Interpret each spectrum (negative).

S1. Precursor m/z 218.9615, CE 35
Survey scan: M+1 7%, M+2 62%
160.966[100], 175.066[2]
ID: Ion formula C8H5Cl2O3-; adduct and structure open. A better scan would help confirm this. Much of the strong signal is not assigned to this ion. RT = 2419 s

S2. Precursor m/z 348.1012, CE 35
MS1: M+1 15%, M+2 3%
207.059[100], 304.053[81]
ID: Tentatively Ampicillin, CC1(C)SC2C(NC(=O)C(N)c3ccccc3)C(=O)N2C1C(=O)O or a related isomer (C16H19N3O4S, [M-H]-). A better scan would help confirm this. Estimated probability 0.54. RT = 2419 s.
Ranked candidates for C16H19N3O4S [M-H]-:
  Ampicillin, CC1(C)SC2C(NC(=O)C(N)c3ccccc3)C(=O)N2C1C(=O)O: 54%
  Penicillin T, CC1(C)SC2C(NC(=O)Cc3ccc(N)cc3)C(=O)N2C1C(=O)O: 3%
  something else: 43%
Peak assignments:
  207.059 = C10H11N2OS- loss of C6H7NO3

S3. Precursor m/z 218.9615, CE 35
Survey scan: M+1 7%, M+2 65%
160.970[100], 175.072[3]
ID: Best ion formula, uncertain: C8H5Cl2O3-. A better scan would help confirm this. Much of the strong signal is not assigned to this ion. RT = 2420 s

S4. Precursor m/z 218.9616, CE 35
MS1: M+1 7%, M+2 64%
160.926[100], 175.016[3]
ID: Ion formula C8H5Cl2O3-; adduct and structure open. A better scan would help confirm this. Much of the strong signal is not assigned to this ion. RT = 2422 s

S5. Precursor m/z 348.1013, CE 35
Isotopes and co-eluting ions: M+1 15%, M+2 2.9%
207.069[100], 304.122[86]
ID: Best ion formula, uncertain: C16H18N3O4S-. A better scan would help confirm this. RT = 2422 s

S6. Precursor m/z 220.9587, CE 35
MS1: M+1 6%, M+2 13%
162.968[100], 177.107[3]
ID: Best ion formula, uncertain: C8H5Cl2O3-. What was isolated is the M+2 isotope of that ion. RT = 2423 s

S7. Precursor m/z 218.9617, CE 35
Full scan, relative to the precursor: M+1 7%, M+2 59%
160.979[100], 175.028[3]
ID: Best ion formula, uncertain: C8H5Cl2O3-. Much of the strong signal is not assigned to this ion. RT = 2424 s

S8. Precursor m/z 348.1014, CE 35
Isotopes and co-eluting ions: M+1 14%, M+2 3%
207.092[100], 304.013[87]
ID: Likely Ampicillin, CC1(C)SC2C(NC(=O)C(N)c3ccccc3)C(=O)N2C1C(=O)O or a close isomer (C16H19N3O4S, [M-H]-). A better scan would help confirm this. Estimated probability 0.75. RT = 2424 s.
Ranked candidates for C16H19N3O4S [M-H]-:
  Ampicillin, CC1(C)SC2C(NC(=O)C(N)c3ccccc3)C(=O)N2C1C(=O)O: 16%
  Penicillin T, CC1(C)SC2C(NC(=O)Cc3ccc(N)cc3)C(=O)N2C1C(=O)O: 3%
  something else: 81%
Peak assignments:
  207.092 = C14H11N2- loss of C2H7NO4S

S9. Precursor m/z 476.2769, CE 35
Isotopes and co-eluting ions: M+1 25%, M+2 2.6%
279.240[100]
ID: Ion formula C23H43NO7P-; adduct and structure open. A better scan would help confirm this. RT = 2425 s

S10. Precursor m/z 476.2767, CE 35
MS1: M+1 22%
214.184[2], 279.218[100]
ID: Ion formula C23H43NO7P-; adduct and structure open. A better scan would help confirm this. RT = 2426 s

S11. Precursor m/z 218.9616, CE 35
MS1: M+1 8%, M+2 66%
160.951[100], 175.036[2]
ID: Best ion formula, uncertain: C8H5Cl2O3-. Much of the strong signal is not assigned to this ion. RT = 2426 s

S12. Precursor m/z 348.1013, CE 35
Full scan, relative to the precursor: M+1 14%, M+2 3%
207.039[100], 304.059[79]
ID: Best ion formula, uncertain: C16H18N3O4S-. A better scan would help confirm this. Much of the strong signal is not assigned to this ion. RT = 2426 s

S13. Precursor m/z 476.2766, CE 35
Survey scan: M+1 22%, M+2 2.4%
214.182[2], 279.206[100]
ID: Ion formula C23H43NO7P-; adduct and structure open. A better scan would help confirm this. RT = 2427 s

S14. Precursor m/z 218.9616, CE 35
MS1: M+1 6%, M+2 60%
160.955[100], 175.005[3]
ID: [M-H]- of C8H6Cl2O3; best candidate, uncertain: 2,4-Dichlorophenoxyacetic acid, O=C(O)COc1ccc(Cl)cc1Cl. Much of the strong signal is not assigned to this ion. RT = 2428 s

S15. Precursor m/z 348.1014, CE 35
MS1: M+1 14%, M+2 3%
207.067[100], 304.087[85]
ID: Tentatively Ampicillin, CC1(C)SC2C(NC(=O)C(N)c3ccccc3)C(=O)N2C1C(=O)O or a related isomer (C16H19N3O4S, [M-H]-). A better scan would help confirm this. Estimated probability 0.56. RT = 2428 s.
Ranked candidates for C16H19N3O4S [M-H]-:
  Ampicillin, CC1(C)SC2C(NC(=O)C(N)c3ccccc3)C(=O)N2C1C(=O)O: 56%
  CC1(C)SC2CN(NC(=O)Cc3ccccc3)C(=O)N2C1C(=O)O: 6%
  Penicillin T, CC1(C)SC2C(NC(=O)Cc3ccc(N)cc3)C(=O)N2C1C(=O)O: 6%
  cephradine, CC1=C(C(=O)O)N2C(=O)C(NC(=O)C(N)C3=CCC=CC3)C2SC1: 4%
  something else: 28%
Peak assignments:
  207.067 = C11H11O4- loss of C5H7N3S

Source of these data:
Listed for the study as a whole: Jatropha curcas, blank sample
MS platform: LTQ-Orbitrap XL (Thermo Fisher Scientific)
This injection: tissue: fruit; dev stage: stage 3; organism: Jatropha curcas
Study: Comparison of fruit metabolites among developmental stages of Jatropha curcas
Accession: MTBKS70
